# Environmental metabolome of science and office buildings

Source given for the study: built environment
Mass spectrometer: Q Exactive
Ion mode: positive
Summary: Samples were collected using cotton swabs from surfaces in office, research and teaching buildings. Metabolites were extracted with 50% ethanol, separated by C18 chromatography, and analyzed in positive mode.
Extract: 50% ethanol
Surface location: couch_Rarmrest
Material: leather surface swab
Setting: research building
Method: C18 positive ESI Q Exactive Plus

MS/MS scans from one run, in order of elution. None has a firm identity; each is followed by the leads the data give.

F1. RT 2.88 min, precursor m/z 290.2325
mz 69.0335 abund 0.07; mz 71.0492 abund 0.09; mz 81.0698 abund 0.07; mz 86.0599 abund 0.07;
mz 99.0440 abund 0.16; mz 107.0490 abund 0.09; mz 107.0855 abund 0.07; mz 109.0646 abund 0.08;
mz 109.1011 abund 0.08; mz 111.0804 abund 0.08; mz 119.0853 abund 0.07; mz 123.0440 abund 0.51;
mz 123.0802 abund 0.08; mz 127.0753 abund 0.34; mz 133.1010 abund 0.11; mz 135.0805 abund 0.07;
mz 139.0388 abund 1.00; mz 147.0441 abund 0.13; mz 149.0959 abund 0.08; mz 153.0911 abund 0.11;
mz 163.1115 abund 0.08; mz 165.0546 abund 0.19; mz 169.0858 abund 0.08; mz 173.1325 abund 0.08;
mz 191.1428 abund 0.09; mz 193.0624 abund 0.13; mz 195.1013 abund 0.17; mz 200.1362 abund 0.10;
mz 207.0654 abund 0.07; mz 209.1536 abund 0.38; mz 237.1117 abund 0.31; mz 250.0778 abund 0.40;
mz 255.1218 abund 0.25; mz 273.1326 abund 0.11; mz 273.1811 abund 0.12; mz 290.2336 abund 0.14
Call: Ion formula probably C15H32NO4+.

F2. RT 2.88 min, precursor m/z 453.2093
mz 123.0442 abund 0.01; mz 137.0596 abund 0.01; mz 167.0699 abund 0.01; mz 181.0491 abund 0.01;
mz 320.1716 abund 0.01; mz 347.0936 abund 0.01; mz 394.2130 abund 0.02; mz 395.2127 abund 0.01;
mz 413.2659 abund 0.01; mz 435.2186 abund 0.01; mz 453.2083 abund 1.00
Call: The ion is C18H38KO10+. This ion alone may not settle the call.

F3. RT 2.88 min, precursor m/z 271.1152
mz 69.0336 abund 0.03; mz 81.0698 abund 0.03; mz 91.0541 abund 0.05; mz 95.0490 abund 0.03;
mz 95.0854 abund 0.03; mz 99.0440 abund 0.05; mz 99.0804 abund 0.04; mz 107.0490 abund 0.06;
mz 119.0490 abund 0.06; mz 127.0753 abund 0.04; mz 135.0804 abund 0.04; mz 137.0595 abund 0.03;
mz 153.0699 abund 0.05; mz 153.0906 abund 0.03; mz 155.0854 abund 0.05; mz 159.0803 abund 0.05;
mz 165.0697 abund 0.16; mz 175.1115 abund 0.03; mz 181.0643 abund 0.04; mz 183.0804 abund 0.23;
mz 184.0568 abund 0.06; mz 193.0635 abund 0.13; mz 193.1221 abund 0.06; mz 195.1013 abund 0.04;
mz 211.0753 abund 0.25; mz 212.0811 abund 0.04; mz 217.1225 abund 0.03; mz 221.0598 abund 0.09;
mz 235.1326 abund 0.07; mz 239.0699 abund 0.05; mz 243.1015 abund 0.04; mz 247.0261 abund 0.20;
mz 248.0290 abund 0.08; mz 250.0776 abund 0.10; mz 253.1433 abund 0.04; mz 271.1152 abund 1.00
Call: The ion is C11H20NaO6+. This ion alone may not settle the call.
